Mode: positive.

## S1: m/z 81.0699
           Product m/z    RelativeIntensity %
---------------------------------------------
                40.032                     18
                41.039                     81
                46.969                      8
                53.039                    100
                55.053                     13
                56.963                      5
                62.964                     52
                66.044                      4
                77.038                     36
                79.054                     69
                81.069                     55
Ion formula probably C6H9+. Confidence 0.73.
Peaks: 41.039 C3H5+; 53.039 C4H5+; 55.053 C4H7+; 81.069 C6H9+ (precursor)

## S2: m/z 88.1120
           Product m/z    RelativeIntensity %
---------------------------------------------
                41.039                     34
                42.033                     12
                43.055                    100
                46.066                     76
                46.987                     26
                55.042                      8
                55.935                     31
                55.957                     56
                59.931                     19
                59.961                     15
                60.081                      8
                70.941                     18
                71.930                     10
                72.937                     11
Likely formula C5H13N ([M+H]+, ion C5H14N+). Class: Organonitrogen compounds. Confidence 0.74.
Chance of each structure for C5H13N [M+H]+: N-ethylpropan-2-amine, CCNC(C)C (6%); N,N-dimethylpropan-1-amine, CCCN(C)C (5%); something else (89%)
Peaks: 41.039 C3H5+; 43.055 C3H7+; 46.066 C2H8N+; 60.081 C3H10N+

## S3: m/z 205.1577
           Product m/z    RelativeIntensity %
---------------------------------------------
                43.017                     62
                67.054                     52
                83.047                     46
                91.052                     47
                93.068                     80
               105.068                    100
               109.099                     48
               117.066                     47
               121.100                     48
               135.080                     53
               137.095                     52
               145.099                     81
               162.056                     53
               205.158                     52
Composition C14H21O+; not identified further. This scan alone may not settle the call. Some main peaks are unassigned, so the spectrum may be mixed.

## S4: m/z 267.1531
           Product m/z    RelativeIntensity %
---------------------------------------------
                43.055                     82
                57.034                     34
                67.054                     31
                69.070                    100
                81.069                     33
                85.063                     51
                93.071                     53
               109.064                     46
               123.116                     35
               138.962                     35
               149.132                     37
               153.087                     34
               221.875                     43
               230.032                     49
Small ions: 149.132 C11H17+, 93.071 C7H9+, 81.069 C6H9+, 69.070 C5H9+, 67.054 C5H7+, 57.034 C3H5O+, 43.055 C3H7+.

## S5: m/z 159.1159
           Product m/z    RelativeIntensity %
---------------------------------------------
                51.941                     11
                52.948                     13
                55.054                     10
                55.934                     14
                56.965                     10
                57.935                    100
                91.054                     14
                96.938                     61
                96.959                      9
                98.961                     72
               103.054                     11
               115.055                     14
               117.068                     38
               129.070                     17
Precursor loses C3H6 to 117.068, C4H8 to 103.054, C5H8 to 91.054. Small ions: 129.070 C10H9+, 115.055 C9H7+, 103.054 C8H7+, 55.054 C4H7+.

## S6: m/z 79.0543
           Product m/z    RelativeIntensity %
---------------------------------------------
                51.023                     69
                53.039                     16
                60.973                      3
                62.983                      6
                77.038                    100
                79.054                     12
Ion formula probably C6H7+.

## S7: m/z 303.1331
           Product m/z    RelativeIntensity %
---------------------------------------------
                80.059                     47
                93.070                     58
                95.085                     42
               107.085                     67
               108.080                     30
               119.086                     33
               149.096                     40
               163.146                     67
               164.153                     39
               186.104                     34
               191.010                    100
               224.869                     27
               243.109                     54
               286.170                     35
Small ions: 119.086 C9H11+, 107.085 C8H11+, 95.085 C7H11+, 93.070 C7H9+.

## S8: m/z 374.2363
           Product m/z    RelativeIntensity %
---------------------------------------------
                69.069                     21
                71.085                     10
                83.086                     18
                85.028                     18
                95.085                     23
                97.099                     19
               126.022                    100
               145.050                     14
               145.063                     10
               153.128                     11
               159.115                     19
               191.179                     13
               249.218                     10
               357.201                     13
A weak lead: FA 17:2 amide of taurine, C19H35NO4S, [M+H]+. Confidence 0.69.
Peaks: 69.069 C5H9+; 71.085 C5H11+; 83.086 C6H11+; 85.028 C4H5O2+; 95.085 C7H11+; 126.022 C2H8NO3S+; 145.050 C6H9O4+; 153.128 C10H17O+; 191.179 C14H23+

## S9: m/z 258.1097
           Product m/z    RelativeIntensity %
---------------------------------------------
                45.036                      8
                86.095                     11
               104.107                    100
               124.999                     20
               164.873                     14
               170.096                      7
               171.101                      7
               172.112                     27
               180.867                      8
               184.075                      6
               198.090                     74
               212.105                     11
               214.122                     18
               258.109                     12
Ion formula probably C8H21NO6P+. Class: Glycerophospholipids. Confidence 0.90.
Peaks: 104.107 C5H14NO+; 124.999 C2H6O4P+; 212.105 C7H19NO4P+; 214.122 C7H21NO4P+; 258.109 C8H21NO6P+ (precursor)

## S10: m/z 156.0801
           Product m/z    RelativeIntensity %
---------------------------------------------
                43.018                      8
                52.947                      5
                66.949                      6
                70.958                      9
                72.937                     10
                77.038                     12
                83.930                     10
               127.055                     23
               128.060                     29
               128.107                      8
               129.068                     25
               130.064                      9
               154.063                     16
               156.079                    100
Composition C11H10N+; not identified further.

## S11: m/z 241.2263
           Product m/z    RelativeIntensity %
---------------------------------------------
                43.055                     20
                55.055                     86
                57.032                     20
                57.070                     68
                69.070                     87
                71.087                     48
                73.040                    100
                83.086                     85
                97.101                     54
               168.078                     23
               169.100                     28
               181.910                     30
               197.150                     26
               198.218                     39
Ranked ion formulas (unconfirmed): C14H29N2O+ (score 0.54, explains 57%). The first would be C14H28N2O as [M+H]+. Assuming C14H29N2O+: fragment formulas: 97.101 C7H13+, 83.086 C6H11+, 73.040 C2H5N2O+, 71.087 C5H11+, 69.070 C5H9+, 57.070 C4H9+, 57.032 C3H5O+, 55.055 C4H7+, 43.055 C3H7+.

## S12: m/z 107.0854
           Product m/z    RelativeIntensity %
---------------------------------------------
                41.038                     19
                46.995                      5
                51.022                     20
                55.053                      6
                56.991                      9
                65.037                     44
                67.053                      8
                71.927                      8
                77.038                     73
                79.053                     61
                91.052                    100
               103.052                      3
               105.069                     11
Precursor loses C4H8 to 51.022. Small ions: 41.038 C3H5+.

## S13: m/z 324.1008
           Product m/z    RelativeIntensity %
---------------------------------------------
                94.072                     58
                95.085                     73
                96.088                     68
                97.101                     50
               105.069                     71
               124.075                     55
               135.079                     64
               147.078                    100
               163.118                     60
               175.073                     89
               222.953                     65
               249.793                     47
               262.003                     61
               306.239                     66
Small ions: 97.101 C7H13+. Ranked ion formulas (unconfirmed): C14H18N3O4S+ (score 0.09, explains 43%).

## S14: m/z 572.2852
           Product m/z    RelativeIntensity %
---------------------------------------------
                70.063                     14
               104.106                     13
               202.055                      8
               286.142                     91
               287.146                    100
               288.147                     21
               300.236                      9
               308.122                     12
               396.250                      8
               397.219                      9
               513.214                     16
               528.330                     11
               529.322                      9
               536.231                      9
Precursor loses C3H9N to 513.214. Small ions: 104.106 C5H14NO+.

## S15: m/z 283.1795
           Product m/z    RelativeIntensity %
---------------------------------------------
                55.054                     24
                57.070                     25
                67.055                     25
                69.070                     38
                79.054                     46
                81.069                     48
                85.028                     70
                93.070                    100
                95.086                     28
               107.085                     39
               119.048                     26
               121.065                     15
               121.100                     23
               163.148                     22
Small ions: 163.148 C12H19+, 121.065 C8H9O+, 107.085 C8H11+, 95.086 C7H11+, 93.070 C7H9+, 81.069 C6H9+, 79.054 C6H7+, 69.070 C5H9+, 67.055 C5H7+, 57.070 C4H9+, 55.054 C4H7+. Ranked ion formulas (unconfirmed): C16H28O2P+ (score 0.24, explains 100%).

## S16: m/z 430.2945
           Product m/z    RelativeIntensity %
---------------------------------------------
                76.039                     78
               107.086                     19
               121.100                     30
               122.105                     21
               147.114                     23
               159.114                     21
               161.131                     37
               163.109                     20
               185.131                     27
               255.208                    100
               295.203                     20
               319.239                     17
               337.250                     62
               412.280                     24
Likely formula C26H43NO6 ([M+H-2H2O]+, ion C26H40NO4+). Class: Steroids and steroid derivatives. Confidence 0.83.
Peaks: 76.039 C2H6NO2+; 107.086 C8H11+; 121.100 C9H13+; 161.131 C12H17+; 185.131 C14H17+; 255.208 C19H27+; 295.203 C21H27O+; 319.239 C24H31+; 337.250 C24H33O+

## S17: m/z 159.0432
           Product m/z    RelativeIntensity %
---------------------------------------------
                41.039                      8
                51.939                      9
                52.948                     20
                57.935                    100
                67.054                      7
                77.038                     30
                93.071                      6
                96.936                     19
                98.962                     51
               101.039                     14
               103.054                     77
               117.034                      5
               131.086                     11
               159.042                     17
Ion formula probably C10H7O2+. Some main peaks are unassigned, so the spectrum may be mixed.

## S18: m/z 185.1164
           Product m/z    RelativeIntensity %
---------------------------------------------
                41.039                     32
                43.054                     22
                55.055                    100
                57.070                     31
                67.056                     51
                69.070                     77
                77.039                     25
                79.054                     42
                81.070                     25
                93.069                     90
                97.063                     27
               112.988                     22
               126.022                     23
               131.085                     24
Likely formula C10H16O3 ([M+H]+, ion C10H17O3+). Confidence 0.83.
Peaks: 41.039 C3H5+; 43.054 C3H7+; 55.055 C4H7+; 57.070 C4H9+; 69.070 C5H9+; 77.039 C6H5+; 79.054 C6H7+; 81.070 C6H9+; 93.069 C7H9+; 131.085 C10H11+

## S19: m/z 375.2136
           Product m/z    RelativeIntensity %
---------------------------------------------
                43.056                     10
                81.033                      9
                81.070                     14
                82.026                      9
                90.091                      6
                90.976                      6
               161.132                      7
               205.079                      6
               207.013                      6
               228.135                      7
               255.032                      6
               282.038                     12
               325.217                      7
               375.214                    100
Tentatively PGI2, CCCCCC(O)C=CC1C(O)CC2OC(=CCCCC(=O)O)CC21 (C20H32O5, [M+Na]+).

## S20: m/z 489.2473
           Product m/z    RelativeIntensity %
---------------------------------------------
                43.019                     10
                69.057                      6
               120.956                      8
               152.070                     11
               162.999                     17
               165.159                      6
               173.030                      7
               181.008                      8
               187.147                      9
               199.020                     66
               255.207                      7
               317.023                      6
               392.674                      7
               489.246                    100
Tentatively Androsterone glucuronide, CC12CCC3C(CCC4CC(OC5OC(C(=O)O)C(O)C(O)C5O)CCC43C)C1CCC2=O or a related isomer (C25H38O8, [M+Na]+). Confidence 0.52.
Chance of each structure for C25H38O8 [M+Na]+: Androsterone glucuronide, CC12CCC3C(CCC4CC(OC5OC(C(=O)O)C(O)C(O)C5O)CCC43C)C1CCC2=O (38%); something else (62%)
Peaks: 43.019 C2H3O+; 162.999 C6H4NaO4+; 173.030 C3H9O8+; 199.020 C6H8NaO6+; 489.246 C25H38NaO8+ (precursor)

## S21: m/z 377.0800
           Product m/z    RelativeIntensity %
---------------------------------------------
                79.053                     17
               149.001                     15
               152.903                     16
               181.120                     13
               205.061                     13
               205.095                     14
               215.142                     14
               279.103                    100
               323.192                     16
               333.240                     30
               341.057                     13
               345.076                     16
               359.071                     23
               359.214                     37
Precursor loses H2O to 359.071, 2 H2O to 341.057, H3PO4 to 279.103.

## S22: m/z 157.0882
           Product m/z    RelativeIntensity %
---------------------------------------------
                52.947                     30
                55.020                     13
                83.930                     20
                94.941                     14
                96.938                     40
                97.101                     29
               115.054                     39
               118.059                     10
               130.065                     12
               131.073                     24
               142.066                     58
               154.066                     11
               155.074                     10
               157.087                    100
Small ions: 142.066 C10H8N+, 130.065 C9H8N+, 115.054 C9H7+. Commonly read as 130.065 (indole methylene), though other structures fit.

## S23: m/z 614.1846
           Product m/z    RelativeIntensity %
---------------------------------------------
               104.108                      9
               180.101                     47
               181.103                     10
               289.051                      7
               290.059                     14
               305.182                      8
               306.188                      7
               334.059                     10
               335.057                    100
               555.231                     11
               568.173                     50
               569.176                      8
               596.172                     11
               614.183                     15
Precursor loses H2O to 596.172. Small ions: 104.108 C5H14NO+.

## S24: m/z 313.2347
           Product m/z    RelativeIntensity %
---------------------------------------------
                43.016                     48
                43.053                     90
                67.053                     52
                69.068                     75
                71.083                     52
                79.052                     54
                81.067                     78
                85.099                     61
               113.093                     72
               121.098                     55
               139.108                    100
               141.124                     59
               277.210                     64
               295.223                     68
Precursor loses H2O to 295.223.

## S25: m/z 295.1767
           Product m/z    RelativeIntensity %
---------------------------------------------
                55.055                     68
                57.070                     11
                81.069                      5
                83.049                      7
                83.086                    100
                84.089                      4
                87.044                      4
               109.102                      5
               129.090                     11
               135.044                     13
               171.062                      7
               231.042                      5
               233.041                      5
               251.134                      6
Ranked ion formulas (unconfirmed): C14H23N4O3+ (score 0.71, explains 79%); C13H27O7+ (score 0.27, explains 68%). The first would be C14H22N4O3 as [M+H]+. Assuming C14H23N4O3+: assigned ions: 135.044 C8H7O2+, 109.102 C8H13+, 87.044 C4H7O2+, 83.086 C6H11+, 83.049 C5H7O+, 81.069 C6H9+, 57.070 C4H9+, 55.055 C4H7+.

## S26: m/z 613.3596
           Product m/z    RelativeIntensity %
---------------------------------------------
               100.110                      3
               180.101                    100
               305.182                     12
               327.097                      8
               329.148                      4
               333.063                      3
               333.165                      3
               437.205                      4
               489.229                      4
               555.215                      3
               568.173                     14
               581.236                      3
Ion formula probably C33H49N4O7+. Class: Tetrapyrroles and derivatives. Confidence 0.72.
Peaks: 180.101 C10H14NO2+; 305.182 C12H25N4O5+; 327.097 C17H15N2O5+

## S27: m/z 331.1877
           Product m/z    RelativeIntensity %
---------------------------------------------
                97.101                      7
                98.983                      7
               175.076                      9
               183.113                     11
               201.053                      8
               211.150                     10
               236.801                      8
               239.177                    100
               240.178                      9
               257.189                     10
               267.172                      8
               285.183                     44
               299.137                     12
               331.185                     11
Ion formula probably C20H27O4+. Confidence 0.54.
Peaks: 97.101 C7H13+; 175.076 C11H11O2+; 201.053 C12H9O3+; 239.177 C18H23+; 257.189 C18H25O+; 267.172 C19H23O+; 285.183 C19H25O2+

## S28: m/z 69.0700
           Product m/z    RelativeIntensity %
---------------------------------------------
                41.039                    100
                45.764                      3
Ion formula probably C5H9+. This scan alone may not settle the call. Confidence 0.86.
Peaks: 41.039 C3H5+

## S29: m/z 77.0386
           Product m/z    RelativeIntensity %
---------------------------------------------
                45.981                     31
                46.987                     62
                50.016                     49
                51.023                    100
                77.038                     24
Ion formula probably C6H5+. Confidence 0.81.
Peaks: 51.023 C4H3+; 77.038 C6H5+ (precursor)

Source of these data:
Species: Homo sapiens
Instrument: 6545 Q-TOF LC/MS
Study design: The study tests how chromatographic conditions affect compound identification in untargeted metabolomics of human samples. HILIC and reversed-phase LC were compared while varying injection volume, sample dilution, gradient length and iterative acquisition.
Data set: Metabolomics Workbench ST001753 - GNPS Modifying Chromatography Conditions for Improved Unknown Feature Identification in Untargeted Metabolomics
